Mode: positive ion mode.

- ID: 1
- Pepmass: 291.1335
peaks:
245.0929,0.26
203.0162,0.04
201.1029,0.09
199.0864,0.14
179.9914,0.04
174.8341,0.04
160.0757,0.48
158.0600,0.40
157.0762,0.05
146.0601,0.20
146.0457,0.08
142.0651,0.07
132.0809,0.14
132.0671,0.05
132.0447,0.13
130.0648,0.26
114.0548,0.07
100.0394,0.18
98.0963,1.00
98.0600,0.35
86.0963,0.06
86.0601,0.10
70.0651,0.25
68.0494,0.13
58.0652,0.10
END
Ion C15H19N2O4+, likely [M+H]+ of C15H18N2O4; structure open. Confidence 0.83. The spectrum may be mixed. It comes off at 492 s. Energy setting: 50.
Peak assignments: 201.1029 C12H13N2O+ | 199.0864 C12H11N2O+ | 160.0757 C10H10NO+ | 158.0600 C10H8NO+ | 157.0762 C10H9N2+ | 146.0601 C9H8NO+ | 142.0651 C10H8N+ | 132.0809 C9H10N+ | 132.0447 C8H6NO+ | 130.0648 C9H8N+ | 114.0548 C5H8NO2+ | 100.0394 C4H6NO2+ | 98.0963 C6H12N+ | 98.0600 C5H8NO+ | 86.0963 C5H12N+ | 86.0601 C4H8NO+ | 70.0651 C4H8N+ | 68.0494 C4H6N+ | 58.0652 C3H8N+

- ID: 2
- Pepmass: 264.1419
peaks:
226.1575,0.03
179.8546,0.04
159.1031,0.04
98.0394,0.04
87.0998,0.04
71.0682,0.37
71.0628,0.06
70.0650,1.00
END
[M+H]+ of C14H18N2O3; probably Prolylyphenylalanine, O=C(O)C(Cc1ccccc1)NC(=O)C1CCCN1 or a near isomer. What was isolated is the M+1 isotope of that ion. Confidence 0.70. It comes off at 492 s. Energy setting: 50.

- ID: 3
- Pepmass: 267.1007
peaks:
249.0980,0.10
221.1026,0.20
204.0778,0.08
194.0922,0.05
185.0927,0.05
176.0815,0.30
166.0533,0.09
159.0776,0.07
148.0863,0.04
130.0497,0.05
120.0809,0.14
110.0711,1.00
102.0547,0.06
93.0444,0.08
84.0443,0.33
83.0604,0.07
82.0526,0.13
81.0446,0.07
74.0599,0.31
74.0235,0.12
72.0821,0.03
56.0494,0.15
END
Ion C9H19N2O5S+, likely [M+H]+ of C9H18N2O5S; structure open. The spectrum may be mixed. It comes off at 492 s. Energy setting: 50.

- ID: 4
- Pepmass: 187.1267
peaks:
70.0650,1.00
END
Ion C8H16N3O2+, likely [M+H]+ of C8H15N3O2; structure open. What was isolated is the M+1 isotope of that ion. Confidence 0.79. The spectrum may be mixed. It comes off at 492 s. Energy setting: 50.

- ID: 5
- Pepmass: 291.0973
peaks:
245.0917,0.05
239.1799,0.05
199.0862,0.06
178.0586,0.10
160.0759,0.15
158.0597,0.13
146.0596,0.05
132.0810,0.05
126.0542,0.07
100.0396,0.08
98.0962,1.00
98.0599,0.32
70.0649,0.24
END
The ion is C14H15N2O5+. A better scan would help confirm this. It comes off at 493 s. Energy setting: 50.

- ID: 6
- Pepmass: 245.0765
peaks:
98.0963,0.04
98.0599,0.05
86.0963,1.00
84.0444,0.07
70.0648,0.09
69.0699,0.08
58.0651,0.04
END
Ion C9H13N2O6+, likely [M+H]+ of C9H12N2O6; structure open. The spectrum may be mixed. It comes off at 492 s. Energy setting: 50.

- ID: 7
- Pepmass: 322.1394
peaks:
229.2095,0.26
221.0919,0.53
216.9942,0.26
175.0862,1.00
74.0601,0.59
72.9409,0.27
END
Ion C15H20N3O5+, likely [M+H]+ of C15H19N3O5; structure open. Confidence 0.74. It comes off at 493 s. Energy setting: 50.
Structure candidates for C15H19N3O5 [M+H]+, most likely first: Carboquone, COC(COC(N)=O)C1=C(N2CC2)C(=O)C(C)=C(N2CC2)C1=O: 0.43 | something else: 0.57
Peak assignments: 221.0919 C11H13N2O3+ | 175.0862 C10H11N2O+ | 74.0601 C3H8NO+

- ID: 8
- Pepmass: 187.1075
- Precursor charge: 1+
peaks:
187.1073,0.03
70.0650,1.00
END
Ion C8H15N2O3+, likely [M+H]+ of C8H14N2O3; structure open. A better scan would help confirm this. Confidence 0.91. It comes off at 492 s. Energy setting: 50.
Structure candidates for C8H14N2O3 [M+H]+, most likely first: H-pro-ala-oh, CC(NC(=O)C1CCCN1)C(=O)O: 0.17 | Alanyl-proline, CC(N)C(=O)N1CCCC1C(=O)O: 0.05 | something else: 0.78
Peak assignments: 187.1073 C8H15N2O3+ (precursor) | 70.0650 C4H8N+

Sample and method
Sample origin: Escherichia coli
Acquired on: Thermo Orbitrap Exploris 240
Sample: time: 4 h; strain: clinical isolate; material: culture supernatant; treatment: untreated growth control
Project: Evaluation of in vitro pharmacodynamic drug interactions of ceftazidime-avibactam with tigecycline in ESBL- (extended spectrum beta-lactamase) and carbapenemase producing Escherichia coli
